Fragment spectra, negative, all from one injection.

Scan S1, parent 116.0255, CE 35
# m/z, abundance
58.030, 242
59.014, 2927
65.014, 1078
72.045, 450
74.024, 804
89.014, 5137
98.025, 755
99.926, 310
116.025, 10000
Ion C6H2N3-, likely [M-H]- of C6H3N3; structure open. tR 13.3 min.

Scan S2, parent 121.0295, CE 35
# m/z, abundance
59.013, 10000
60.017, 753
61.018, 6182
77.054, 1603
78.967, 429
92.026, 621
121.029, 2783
Ion C7H5O2-, likely [M-H]- of C7H6O2; structure open. tR 13.4 min.

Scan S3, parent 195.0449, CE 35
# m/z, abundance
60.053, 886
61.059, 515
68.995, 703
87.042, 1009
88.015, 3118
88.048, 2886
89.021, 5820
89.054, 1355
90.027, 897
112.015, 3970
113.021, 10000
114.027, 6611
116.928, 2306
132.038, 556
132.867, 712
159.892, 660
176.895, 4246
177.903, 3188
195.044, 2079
Best ion formula, uncertain: C5H11N2O4S-. The call may need more than this one scan. Much of the strong signal is not assigned to this ion. tR 13.8 min.

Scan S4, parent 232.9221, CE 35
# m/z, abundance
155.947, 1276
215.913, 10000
Likely inorganic or metal-containing ion. (p = 0.80). tR 13.8 min.

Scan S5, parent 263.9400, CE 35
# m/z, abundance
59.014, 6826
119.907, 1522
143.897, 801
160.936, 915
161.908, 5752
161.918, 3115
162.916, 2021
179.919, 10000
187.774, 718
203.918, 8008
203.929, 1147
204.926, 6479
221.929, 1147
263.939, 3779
Likely inorganic or metal-containing ion. (p = 0.80) The spectrum may be mixed. tR 13.9 min.

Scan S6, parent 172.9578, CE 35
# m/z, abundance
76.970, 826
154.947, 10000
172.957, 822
Likely inorganic or metal-containing ion. (p = 0.80). tR 14.0 min.

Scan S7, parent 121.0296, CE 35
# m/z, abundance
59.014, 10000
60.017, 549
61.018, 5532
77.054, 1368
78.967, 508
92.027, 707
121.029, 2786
Ion C7H5O2-, likely [M-H]- of C7H6O2; structure open. tR 14.1 min.

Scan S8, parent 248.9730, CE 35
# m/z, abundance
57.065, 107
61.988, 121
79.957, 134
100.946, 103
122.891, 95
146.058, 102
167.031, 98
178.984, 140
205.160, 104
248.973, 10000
Likely inorganic or metal-containing ion. A better scan would help confirm this. (p = 0.78). tR 14.2 min.

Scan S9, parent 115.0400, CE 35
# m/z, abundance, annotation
59.013, 3462, C2H3O2- (loss of C3H4O)
68.995, 6743, 
71.013, 4443, C3H3O2- (loss of C2H4O)
71.050, 7812, C4H7O- (loss of CO2)
87.056, 978, 
97.029, 1171, C5H5O2- (loss of H2O)
97.931, 10000, 
115.040, 4031, C5H7O3- precursor
Ion formula C5H7O3-; adduct and structure open. (p = 1.00) The spectrum may be mixed. tR 14.2 min.

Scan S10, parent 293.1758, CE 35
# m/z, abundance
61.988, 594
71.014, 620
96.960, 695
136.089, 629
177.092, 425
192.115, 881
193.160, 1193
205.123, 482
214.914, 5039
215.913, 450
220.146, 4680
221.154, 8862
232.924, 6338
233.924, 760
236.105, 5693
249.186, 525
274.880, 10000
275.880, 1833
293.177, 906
Ion C17H25O4-, likely [M-H]- of C17H26O4; structure open. Much of the strong signal is not assigned to this ion. The spectrum may be mixed. tR 14.2 min.

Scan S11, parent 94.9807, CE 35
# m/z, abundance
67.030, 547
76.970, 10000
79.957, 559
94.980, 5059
Likely inorganic or metal-containing ion. (p = 0.80). tR 14.3 min.

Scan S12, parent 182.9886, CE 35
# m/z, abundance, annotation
68.996, 10000, CF3-
112.985, 8433, C2F3O2- (loss of CHF3)
Ion formula C3HF6O2-; adduct and structure open. Class: Organooxygen compounds. A better scan would help confirm this. (p = 0.97). tR 14.5 min.

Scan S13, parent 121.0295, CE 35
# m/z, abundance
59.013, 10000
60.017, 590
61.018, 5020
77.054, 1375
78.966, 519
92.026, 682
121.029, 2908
Ion C7H5O2-, likely [M-H]- of C7H6O2; structure open. tR 14.5 min.

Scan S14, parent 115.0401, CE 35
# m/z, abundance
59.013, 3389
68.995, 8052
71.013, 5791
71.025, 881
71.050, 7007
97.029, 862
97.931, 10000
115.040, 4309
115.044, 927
Ion formula C5H7O3-; adduct and structure open. The spectrum may be mixed. tR 14.8 min.

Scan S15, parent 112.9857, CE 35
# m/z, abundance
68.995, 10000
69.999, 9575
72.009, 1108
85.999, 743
Ion formula C2F3O2-; adduct and structure open. A better scan would help confirm this. Much of the strong signal is not assigned to this ion. tR 14.9 min.

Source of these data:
Species: Homo sapiens
MS platform: Thermo Orbitrap Fusion Lumos Tribrid
Clinical group: leukemia
Material: pre-infusion CD19 CAR-T cells
Method: HILIC negative mode
This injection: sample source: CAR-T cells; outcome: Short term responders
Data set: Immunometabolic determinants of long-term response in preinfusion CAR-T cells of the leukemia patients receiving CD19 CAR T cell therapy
